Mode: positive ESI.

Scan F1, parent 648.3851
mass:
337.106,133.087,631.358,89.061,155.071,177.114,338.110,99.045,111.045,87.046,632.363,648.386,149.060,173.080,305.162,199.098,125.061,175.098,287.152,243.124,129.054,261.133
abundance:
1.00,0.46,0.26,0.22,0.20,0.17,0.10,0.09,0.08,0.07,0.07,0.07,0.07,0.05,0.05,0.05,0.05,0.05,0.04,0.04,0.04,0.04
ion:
-,C6H13O3+,C28H55O15+,C4H9O2+,C8H11O3+,C8H17O4+,-,C5H7O2+,C6H7O2+,C4H7O2+,-,C28H58NO15+ (precursor),C9H9O2+,C8H13O4+,C14H25O7+,C10H15O4+,C7H9O2+,C8H15O4+,C14H23O6+,C12H19O5+,C6H9O3+,C12H21O6+
Interpretation: Ion C28H58NO15+, likely [M+NH4]+ of C28H54O15; structure open. (p = 0.74). Elutes at 3.4 min.
Candidates for C28H54O15 [M+NH4]+, with the chance of each: 0.04 O=C(O)CCCCC(=O)OCCOCCOCCOCCOCCOCCOCCOCCOCCOCCOCCO; 0.03 OCCOCCOCCOCCOCCOCCOC1COC2C(OCCOCCOCCOCCOCCO)COC12 (in silico); 0.03 O=C(CCCCC(=O)OCCOCCOCCOCCOCCOCCO)OCCOCCOCCOCCOCCO (in silico); 0.90 something else

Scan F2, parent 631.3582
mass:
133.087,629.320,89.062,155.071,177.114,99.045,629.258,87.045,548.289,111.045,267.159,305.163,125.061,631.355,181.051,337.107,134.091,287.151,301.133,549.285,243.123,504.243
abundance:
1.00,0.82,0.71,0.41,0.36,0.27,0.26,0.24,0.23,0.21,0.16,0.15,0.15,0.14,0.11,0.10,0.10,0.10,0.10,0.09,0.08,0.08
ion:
C6H13O3+,-,C4H9O2+,C8H11O3+,C8H17O4+,C5H7O2+,-,C4H7O2+,-,C6H7O2+,C15H23O4+,C14H25O7+,C7H9O2+,C28H55O15+ (precursor),C9H9O4+,C20H17O5+,-,C14H23O6+,-,-,C12H19O5+,-
Interpretation: Ion C28H55O15+, likely [M+H]+ of C28H54O15; structure open. (p = 0.71). Elutes at 3.4 min.
Candidates for C28H54O15 [M+H]+, with the chance of each: 0.05 OCCOCCOCCOCCOCCOCCOC1COC2C(OCCOCCOCCOCCOCCO)COC12 (in silico); 0.04 O=C(O)CCCCC(=O)OCCOCCOCCOCCOCCOCCOCCOCCOCCOCCOCCO; 0.03 O=C(CCCCC(=O)OCCOCCOCCOCCOCCOCCO)OCCOCCOCCOCCOCCO (in silico); 0.88 something else

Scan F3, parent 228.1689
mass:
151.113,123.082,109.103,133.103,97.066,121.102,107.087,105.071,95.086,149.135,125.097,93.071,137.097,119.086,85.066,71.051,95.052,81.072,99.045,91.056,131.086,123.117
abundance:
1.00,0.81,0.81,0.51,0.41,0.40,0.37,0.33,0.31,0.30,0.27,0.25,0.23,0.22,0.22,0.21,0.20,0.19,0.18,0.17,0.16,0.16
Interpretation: Ion C13H23O3+, likely [M+H]+ of C13H22O3; structure open. What was isolated is the M+1 isotope of that ion. (p = 0.74). Elutes at 3.4 min.

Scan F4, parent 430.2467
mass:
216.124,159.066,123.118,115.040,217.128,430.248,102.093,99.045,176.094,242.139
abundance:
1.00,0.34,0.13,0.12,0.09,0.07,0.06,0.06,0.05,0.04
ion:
C10H18NO4+,C7H11O4+,C9H15+,C5H7O3+,-,C21H36NO8+ (precursor),C5H12NO+,C5H7O2+,C7H14NO4+,C12H20NO4+
Interpretation: Likely COC(=O)CCC(=O)OCCN1C(C)(C)CC(OC(=O)CCC(=O)OC)CC1(C)C (C21H35NO8, [M+H]+). (p = 0.78). Elutes at 3.4 min.
Candidates for C21H35NO8 [M+H]+, with the chance of each: 0.78 COC(=O)CCC(=O)OCCN1C(C)(C)CC(OC(=O)CCC(=O)OC)CC1(C)C; 0.22 something else

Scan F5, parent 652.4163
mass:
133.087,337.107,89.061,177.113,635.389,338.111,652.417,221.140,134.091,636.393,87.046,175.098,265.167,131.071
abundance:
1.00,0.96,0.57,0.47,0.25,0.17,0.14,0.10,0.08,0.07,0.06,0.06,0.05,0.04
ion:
C6H13O3+,-,C4H9O2+,C8H17O4+,C28H59O15+,-,C28H62NO15+ (precursor),C10H21O5+,-,-,C4H7O2+,C8H15O4+,C12H25O6+,C6H11O3+
Interpretation: [M+NH4]+ of C28H58O15; best candidate, uncertain: HO-PEG14-OH, OCCOCCOCCOCCOCCOCCOCCOCCOCCOCCOCCOCCOCCOCCO. (p = 0.60). Elutes at 3.5 min.
Candidates for C28H58O15 [M+NH4]+, with the chance of each: 0.60 HO-PEG14-OH, OCCOCCOCCOCCOCCOCCOCCOCCOCCOCCOCCOCCOCCOCCO; 0.40 something else

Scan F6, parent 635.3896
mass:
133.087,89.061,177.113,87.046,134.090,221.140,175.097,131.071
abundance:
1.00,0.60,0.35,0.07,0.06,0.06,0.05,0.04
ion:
C6H13O3+,C4H9O2+,C8H17O4+,C4H7O2+,-,C10H21O5+,C8H15O4+,C6H11O3+
Interpretation: Likely HO-PEG14-OH, OCCOCCOCCOCCOCCOCCOCCOCCOCCOCCOCCOCCOCCOCCO (C28H58O15, [M+H]+). (p = 0.81). Elutes at 3.5 min.
Candidates for C28H58O15 [M+H]+, with the chance of each: 0.81 HO-PEG14-OH, OCCOCCOCCOCCOCCOCCOCCOCCOCCOCCOCCOCCOCCOCCO; 0.19 something else

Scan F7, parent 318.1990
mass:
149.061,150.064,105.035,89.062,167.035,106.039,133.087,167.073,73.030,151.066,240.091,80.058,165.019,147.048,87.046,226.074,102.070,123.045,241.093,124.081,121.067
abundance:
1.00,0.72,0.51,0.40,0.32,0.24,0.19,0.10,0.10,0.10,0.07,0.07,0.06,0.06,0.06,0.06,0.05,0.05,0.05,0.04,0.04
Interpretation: By mass alone: 89.062 C4H9O2+, 87.046 C4H7O2+, 73.030 C3H5O2+. Commonly read as 89.062 (polyethylene glycol unit), though other structures fit. Elutes at 3.5 min.

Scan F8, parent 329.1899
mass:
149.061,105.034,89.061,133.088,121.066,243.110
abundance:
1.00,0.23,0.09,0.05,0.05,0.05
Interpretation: By mass alone: 89.061 C4H9O2+. Candidate ion formulas, none certain: C16H29N2O3S+ (80% of fragment height). Elutes at 3.5 min.

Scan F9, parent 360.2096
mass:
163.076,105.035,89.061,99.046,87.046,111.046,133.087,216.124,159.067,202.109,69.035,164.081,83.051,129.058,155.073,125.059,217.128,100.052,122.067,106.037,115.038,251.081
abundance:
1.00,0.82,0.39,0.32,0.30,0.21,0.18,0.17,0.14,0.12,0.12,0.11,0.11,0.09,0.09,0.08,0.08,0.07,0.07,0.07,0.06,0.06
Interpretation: By mass alone: 111.046 C6H7O2+, 99.046 C5H7O2+, 89.061 C4H9O2+, 83.051 C5H7O+. Commonly read as 89.061 (polyethylene glycol unit), though other structures fit. Elutes at 3.5 min.

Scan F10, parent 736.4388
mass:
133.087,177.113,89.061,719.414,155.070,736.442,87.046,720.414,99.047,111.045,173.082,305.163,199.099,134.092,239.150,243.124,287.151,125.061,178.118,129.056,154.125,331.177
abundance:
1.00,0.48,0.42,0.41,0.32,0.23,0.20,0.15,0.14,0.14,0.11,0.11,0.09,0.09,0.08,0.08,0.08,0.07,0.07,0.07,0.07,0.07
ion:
C6H13O3+,C8H17O4+,C4H9O2+,C32H63O17+,C8H11O3+,C32H66NO17+ (precursor),-,-,-,C6H7O2+,C8H13O4+,-,C10H15O4+,-,C10H23O6+,C12H19O5+,C14H23O6+,C7H9O2+,-,C6H9O3+,C9H16NO+,C16H27O7+
Interpretation: Best ion formula, uncertain: C32H66NO17+. (p = 0.56). Elutes at 3.5 min.

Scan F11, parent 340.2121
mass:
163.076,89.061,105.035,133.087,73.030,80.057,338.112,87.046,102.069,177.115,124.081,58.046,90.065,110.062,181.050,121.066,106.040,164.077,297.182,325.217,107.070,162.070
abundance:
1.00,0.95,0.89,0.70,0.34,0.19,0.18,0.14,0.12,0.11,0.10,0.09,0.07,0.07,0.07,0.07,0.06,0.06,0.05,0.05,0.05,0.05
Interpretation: Candidate ion formulas, none certain: C18H30NO5+ (70% of fragment height). Under C18H30NO5+: fragments: 181.050 C9H9O4+, 163.076 C10H11O2+, 121.066 C8H9O+, 110.062 C6H8NO+, 107.070 C4H11O3+, 105.035 C7H5O+, 87.046 C4H7O2+, 73.030 C3H5O2+. Elutes at 3.5 min.

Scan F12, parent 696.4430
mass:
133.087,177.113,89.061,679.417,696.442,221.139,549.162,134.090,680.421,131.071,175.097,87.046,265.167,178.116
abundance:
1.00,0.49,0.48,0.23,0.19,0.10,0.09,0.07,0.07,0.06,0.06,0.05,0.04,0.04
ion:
C6H13O3+,C8H17O4+,C4H9O2+,C30H63O16+,C30H66NO16+ (precursor),C10H21O5+,-,-,-,C6H11O3+,C8H15O4+,C4H7O2+,C12H25O6+,-
Interpretation: Likely HO-PEG15-OH, OCCOCCOCCOCCOCCOCCOCCOCCOCCOCCOCCOCCOCCOCCOCCO (C30H62O16, [M+NH4]+). A better scan would help confirm this. (p = 0.73). Elutes at 3.5 min.
Candidates for C30H62O16 [M+NH4]+, with the chance of each: 0.73 HO-PEG15-OH, OCCOCCOCCOCCOCCOCCOCCOCCOCCOCCOCCOCCOCCOCCOCCO; 0.27 something else

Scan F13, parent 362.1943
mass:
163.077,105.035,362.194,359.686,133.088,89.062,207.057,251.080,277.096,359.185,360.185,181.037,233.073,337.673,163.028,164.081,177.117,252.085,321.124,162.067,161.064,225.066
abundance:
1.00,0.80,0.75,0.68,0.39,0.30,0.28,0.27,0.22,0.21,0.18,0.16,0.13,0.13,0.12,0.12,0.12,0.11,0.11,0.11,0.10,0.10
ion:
C10H11O2+,C7H5O+,C20H28NO5+ (precursor),-,-,-,-,-,-,-,-,-,-,-,-,-,-,-,-,-,-,-
Interpretation: Best ion formula, uncertain: C20H28NO5+. This ion alone may not settle the call. (p = 0.55). Elutes at 3.5 min.

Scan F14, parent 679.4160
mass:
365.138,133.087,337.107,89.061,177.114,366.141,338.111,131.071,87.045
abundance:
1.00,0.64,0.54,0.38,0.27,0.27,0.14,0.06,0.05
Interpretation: Composition C30H63O16+; not identified further. A better scan would help confirm this. Elutes at 3.6 min.

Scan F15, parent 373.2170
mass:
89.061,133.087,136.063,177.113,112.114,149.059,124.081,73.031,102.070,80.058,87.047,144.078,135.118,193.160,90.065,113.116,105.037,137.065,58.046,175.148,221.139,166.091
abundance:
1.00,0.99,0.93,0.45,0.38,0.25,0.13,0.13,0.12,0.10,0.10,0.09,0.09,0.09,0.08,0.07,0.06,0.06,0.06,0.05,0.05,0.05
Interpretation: By mass alone: 135.118 C10H15+, 112.114 C7H14N+, 89.061 C4H9O2+. Commonly read as 89.061 (polyethylene glycol unit), though other structures fit. Elutes at 3.6 min.

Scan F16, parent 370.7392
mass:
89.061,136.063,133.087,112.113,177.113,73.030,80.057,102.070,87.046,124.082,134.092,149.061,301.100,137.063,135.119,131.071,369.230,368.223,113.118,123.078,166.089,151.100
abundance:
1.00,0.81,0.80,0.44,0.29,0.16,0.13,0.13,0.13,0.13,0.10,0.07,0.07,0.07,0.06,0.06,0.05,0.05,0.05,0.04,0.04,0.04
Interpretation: By mass alone: 135.119 C10H15+, 112.113 C7H14N+, 89.061 C4H9O2+, 87.046 C4H7O2+, 73.030 C3H5O2+. Commonly read as 89.061 (polyethylene glycol unit), though other structures fit. Elutes at 3.6 min.

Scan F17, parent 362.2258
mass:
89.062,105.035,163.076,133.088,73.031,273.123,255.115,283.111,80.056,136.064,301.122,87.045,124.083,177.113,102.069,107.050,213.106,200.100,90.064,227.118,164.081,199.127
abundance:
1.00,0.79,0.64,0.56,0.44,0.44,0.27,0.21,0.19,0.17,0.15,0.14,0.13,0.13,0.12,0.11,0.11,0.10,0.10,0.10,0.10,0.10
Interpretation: By mass alone: 89.062 C4H9O2+, 87.045 C4H7O2+. Commonly read as 89.062 (polyethylene glycol unit), though other structures fit. Elutes at 3.6 min.

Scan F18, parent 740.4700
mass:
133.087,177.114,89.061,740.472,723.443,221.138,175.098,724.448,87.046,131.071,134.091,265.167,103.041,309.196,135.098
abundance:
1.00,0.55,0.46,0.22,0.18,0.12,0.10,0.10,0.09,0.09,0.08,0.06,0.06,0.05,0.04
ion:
C6H13O3+,C8H17O4+,C4H9O2+,C32H70NO17+ (precursor),C32H67O17+,C10H21O5+,C8H15O4+,-,C4H7O2+,C6H11O3+,-,C12H25O6+,C4H7O3+,-,-
Interpretation: [M+NH4]+ of C32H66O17; best candidate, uncertain: HO-PEG16-OH, OCCOCCOCCOCCOCCOCCOCCOCCOCCOCCOCCOCCOCCOCCOCCOCCO. (p = 0.68). Elutes at 3.6 min.
Candidates for C32H66O17 [M+NH4]+, with the chance of each: 0.68 HO-PEG16-OH, OCCOCCOCCOCCOCCOCCOCCOCCOCCOCCOCCOCCOCCOCCOCCOCCO; 0.32 something else

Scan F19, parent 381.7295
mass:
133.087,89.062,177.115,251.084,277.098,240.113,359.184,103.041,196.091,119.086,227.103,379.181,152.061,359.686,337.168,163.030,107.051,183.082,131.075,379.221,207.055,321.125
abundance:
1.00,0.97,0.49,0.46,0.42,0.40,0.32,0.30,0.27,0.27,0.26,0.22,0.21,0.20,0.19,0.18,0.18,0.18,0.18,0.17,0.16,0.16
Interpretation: By mass alone: 89.062 C4H9O2+. Commonly read as 89.062 (polyethylene glycol unit), though other structures fit. Elutes at 3.6 min.

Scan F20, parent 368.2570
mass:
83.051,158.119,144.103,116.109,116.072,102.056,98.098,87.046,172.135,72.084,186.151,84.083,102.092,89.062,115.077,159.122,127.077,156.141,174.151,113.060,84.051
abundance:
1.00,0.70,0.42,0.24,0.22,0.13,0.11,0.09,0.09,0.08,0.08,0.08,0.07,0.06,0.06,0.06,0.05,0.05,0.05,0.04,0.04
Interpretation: By mass alone: 116.072 C5H10NO2+, 102.056 C4H8NO2+, 98.098 C6H12N+, 89.062 C4H9O2+, 87.046 C4H7O2+, 83.051 C5H7O+. Candidate ion formulas, none certain: C19H34N3O4+ (89% of fragment height); C24H34NO2+ (89% of fragment height). Elutes at 3.6 min.

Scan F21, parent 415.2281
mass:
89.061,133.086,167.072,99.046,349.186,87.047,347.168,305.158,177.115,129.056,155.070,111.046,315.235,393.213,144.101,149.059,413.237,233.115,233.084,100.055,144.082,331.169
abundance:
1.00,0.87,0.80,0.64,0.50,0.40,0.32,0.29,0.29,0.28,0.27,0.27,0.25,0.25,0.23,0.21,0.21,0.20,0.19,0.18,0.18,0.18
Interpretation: Mass differences fit C5H8 to 347.168. By mass alone: 99.046 C5H7O2+, 89.061 C4H9O2+. Commonly read as 89.061 (polyethylene glycol unit), though other structures fit. Elutes at 3.7 min.

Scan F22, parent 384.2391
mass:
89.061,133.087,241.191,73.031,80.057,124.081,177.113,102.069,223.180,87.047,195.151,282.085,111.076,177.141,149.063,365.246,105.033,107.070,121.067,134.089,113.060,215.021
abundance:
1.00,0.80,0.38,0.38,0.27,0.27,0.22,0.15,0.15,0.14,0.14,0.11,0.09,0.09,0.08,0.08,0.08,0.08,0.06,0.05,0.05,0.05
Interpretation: By mass alone: 107.070 C4H11O3+, 89.061 C4H9O2+. Commonly read as 89.061 (polyethylene glycol unit), though other structures fit. Elutes at 3.7 min.

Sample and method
Species: Homo sapiens
Instrument: maXis
Preparation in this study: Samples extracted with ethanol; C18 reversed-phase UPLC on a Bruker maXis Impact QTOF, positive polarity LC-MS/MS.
Clinical group: healthy late preterm infant
Method: C18 RP-UPLC maXis Impact positive mode
Material: feces
